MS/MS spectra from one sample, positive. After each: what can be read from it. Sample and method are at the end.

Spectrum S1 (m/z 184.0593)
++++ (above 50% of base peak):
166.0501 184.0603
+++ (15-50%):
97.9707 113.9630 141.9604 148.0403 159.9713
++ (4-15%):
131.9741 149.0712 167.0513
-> Ion formula probably C8H10NO4+. Retention 0.8 min.

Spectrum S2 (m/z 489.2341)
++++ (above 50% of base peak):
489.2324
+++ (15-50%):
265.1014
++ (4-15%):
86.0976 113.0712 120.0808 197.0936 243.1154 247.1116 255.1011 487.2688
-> Small ions: 120.0808 C8H10N+, 113.0712 C5H9N2O+. Often a marker: 120.0808 (phenylalanine immonium); isomers are possible. Retention 2.6 min.

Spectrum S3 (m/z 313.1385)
++++ (above 50% of base peak):
114.0665 236.0922 [C12H14NO4+ loss of C2H7NO2] 253.1166 [C12H17N2O4+ loss of C2H4O2] 278.1029 [C14H16NO5+ loss of H2O + NH3] 313.1368 [C14H21N2O6+ (precursor)]
+++ (15-50%):
208.0960 [C11H14NO3+] 210.1110 [C11H16NO3+] 250.1073 [C13H16NO4+ loss of CH5NO2] 260.0903 [C14H14NO4+ loss of 2 H2O + NH3] 311.1530
-> Ion formula probably C14H21N2O6+. Retention 2.2 min.

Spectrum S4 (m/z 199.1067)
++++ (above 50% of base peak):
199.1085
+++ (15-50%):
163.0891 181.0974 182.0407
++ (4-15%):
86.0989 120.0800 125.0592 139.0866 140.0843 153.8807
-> Likely formula C9H14N2O3 ([M+H]+, ion C9H15N2O3+). Retention 1.5 min.

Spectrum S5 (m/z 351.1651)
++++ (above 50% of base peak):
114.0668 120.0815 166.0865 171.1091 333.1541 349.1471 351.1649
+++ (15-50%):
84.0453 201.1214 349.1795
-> Ion formula probably C16H23N4O5+. Retention 1.9 min.

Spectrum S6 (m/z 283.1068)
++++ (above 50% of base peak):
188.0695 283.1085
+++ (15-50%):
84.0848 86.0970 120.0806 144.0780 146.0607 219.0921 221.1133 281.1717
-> Likely formula C16H14N2O3 ([M+H]+, ion C16H15N2O3+). Retention 2.2 min.

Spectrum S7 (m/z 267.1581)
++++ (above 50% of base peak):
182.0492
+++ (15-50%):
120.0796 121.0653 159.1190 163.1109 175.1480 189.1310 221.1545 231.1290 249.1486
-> Neutral losses: H2O to 249.1486. Small ions: 121.0653 C8H9O+, 120.0796 C8H10N+. Often a marker: 120.0796 (phenylalanine immonium); isomers are possible. Retention 2.8 min.

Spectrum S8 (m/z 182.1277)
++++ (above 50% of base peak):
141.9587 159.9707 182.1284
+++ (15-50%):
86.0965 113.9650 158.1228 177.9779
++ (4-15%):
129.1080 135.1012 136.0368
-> Small ions: 135.1012 C6H15O3+, 86.0965 C5H12N+. Often a marker: 86.0965 (leucine or isoleucine immonium); isomers are possible. Retention 1.1 min.

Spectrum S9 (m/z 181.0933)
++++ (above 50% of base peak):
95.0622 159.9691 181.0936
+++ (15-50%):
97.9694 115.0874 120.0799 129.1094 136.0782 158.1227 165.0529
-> Ion formula probably C7H14N2NaO2+. This ion alone may not settle the call. Much of the strong signal is not assigned to this ion. Retention 1.0 min.

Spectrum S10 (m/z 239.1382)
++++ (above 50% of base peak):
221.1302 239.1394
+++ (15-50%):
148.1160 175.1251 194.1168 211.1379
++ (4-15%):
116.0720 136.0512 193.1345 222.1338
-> Ion formula probably C12H19N2O3+. Retention 2.2 min.

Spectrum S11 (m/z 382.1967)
++++ (above 50% of base peak):
136.0749 [C8H10NO+] 223.1070 [C11H15N2O3+]
+++ (15-50%):
86.0969 [C5H12N+] 178.0851 [C10H12NO2+] 251.1006 [C12H15N2O4+] 382.1951 [C18H28N3O6+ (precursor)]
++ (4-15%):
110.0702 [C5H8N3+] 223.1522 336.1907 [C17H26N3O4+ loss of CH2O2] 380.2140
-> [M+H]+ of C18H27N3O6; a weak lead is Ser-Tyr-Ile, CCC(C)C(NC(=O)C(Cc1ccc(O)cc1)NC(=O)C(N)CO)C(=O)O or something close to it. Retention 2.3 min.
Chance of each structure for C18H27N3O6 [M+H]+: Ser-Tyr-Ile, CCC(C)C(NC(=O)C(Cc1ccc(O)cc1)NC(=O)C(N)CO)C(=O)O 17%; Ser-Tyr-Leu, CC(C)CC(NC(=O)C(Cc1ccc(O)cc1)NC(=O)C(N)CO)C(=O)O 13%; other 70%

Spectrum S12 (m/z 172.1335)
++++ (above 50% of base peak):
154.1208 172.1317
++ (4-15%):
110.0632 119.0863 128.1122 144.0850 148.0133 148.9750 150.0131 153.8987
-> The ion is C9H18NO2+. A better scan would help confirm this. Retention 2.5 min.

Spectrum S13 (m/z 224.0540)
++++ (above 50% of base peak):
162.0553 [C9H8NO2+ loss of CH2O3]
+++ (15-50%):
206.0444 [C10H8NO4+ loss of H2O]
++ (4-15%):
112.1156 134.0603 [C8H8NO+ loss of C2H2O4] 163.0572 165.0526 166.0853 178.0730
+ (below 4%):
151.0433 180.0706
-> Likely formula C10H9NO5 ([M+H]+, ion C10H10NO5+). A better scan would help confirm this. Retention 0.8 min.

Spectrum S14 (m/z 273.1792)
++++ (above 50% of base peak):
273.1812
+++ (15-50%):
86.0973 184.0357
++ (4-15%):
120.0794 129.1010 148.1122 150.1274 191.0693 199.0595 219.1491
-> Small ions: 150.1274 C10H16N+. Retention 2.2 min.

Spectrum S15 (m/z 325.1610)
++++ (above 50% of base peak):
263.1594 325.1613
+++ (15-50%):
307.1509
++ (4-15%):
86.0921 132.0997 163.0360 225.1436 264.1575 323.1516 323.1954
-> Ion formula probably C15H26NaO6+. Retention 2.8 min.

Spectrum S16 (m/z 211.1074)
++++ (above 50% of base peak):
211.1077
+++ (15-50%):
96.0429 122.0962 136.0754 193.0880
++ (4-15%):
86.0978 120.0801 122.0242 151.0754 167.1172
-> Ion formula probably C10H15N2O3+. Retention 1.9 min.

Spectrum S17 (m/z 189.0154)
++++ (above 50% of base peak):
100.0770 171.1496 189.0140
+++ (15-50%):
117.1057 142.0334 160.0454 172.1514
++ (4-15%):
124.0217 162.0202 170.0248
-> Unassigned. Retention 0.3 min.

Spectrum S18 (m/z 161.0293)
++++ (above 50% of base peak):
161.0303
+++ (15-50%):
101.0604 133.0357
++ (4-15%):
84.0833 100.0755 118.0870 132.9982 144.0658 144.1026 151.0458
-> Neutral losses: CO to 133.0357, C2H4 to 132.9982. Small ions: 101.0604 C5H9O2+. Retention 0.3 min.

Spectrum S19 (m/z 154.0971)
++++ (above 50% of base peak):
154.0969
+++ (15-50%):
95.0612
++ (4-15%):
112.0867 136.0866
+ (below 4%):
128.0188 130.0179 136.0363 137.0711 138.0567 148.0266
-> The ion is C7H12N3O+. A better scan would help confirm this. Retention 0.3 min.

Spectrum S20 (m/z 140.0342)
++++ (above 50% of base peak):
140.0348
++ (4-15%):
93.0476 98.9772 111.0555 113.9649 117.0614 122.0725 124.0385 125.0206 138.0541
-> The ion is C6H6NO3+. A better scan would help confirm this. Retention 0.5 min.

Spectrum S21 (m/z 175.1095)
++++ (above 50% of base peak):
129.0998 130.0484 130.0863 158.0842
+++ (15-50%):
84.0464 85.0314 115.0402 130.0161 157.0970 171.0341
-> Neutral losses: NH3 to 158.0842, C3H9NO2 to 84.0464. Small ions: 130.0863 C6H12NO2+. Retention 0.5 min.

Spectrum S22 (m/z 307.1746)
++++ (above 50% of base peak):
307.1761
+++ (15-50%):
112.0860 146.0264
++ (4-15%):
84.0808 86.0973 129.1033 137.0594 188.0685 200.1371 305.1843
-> Small ions: 112.0860 C5H10N3+, 84.0808 C5H10N+. Retention 2.1 min.

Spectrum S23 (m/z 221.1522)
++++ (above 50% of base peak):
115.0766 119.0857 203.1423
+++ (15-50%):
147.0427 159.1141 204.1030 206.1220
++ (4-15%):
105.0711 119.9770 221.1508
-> The ion is C14H21O2+. Retention 2.8 min.

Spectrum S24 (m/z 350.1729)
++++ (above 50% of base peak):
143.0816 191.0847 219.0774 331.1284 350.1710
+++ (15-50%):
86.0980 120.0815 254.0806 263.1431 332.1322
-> No annotation. Retention 2.2 min.

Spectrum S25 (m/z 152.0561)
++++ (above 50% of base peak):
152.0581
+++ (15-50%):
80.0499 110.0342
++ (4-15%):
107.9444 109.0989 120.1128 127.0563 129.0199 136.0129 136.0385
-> Small ions: 110.0342 C4H4N3O+. Retention 0.7 min.

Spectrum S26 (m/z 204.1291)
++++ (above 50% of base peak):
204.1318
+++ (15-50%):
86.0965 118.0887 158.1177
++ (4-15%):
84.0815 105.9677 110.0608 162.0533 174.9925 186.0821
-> Not annotated. Retention 0.5 min.

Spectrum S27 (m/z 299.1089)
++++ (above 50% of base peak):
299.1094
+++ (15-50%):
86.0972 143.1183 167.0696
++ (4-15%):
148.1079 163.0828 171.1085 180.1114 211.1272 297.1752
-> Not annotated. Retention 2.6 min.

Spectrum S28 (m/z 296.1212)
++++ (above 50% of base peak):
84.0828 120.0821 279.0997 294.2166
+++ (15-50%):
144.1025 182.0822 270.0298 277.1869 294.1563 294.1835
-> Small ions: 144.1025 C7H14NO2+. Retention 1.1 min.

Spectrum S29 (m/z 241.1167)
++++ (above 50% of base peak):
134.0958 [C9H12N+] 197.1269 [C10H17N2O2+ loss of CO2]
+++ (15-50%):
86.0977 110.0716 156.0756 241.1200 [C11H17N2O4+ (precursor)]
++ (4-15%):
84.0815 [C5H10N+] 199.1826 227.1735 235.1165
-> Likely formula C11H16N2O4 ([M+H]+, ion C11H17N2O4+). A better scan would help confirm this. Retention 2.0 min.

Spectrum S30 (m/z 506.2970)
++++ (above 50% of base peak):
294.1434 [C14H20N3O4+] 506.2951 [C25H40N5O6+ (precursor)]
+++ (15-50%):
86.0984 120.0810 [C8H10N+] 166.0853 [C9H12NO2+] 185.1659 231.1134 [C13H15N2O2+] 276.1338 [C14H18N3O3+] 277.1202 341.2142
-> Ion formula probably C25H40N5O6+. Class: Polypeptides. Retention 2.8 min.

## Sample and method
Source: Mus musculus
MS platform: maXis
Preparation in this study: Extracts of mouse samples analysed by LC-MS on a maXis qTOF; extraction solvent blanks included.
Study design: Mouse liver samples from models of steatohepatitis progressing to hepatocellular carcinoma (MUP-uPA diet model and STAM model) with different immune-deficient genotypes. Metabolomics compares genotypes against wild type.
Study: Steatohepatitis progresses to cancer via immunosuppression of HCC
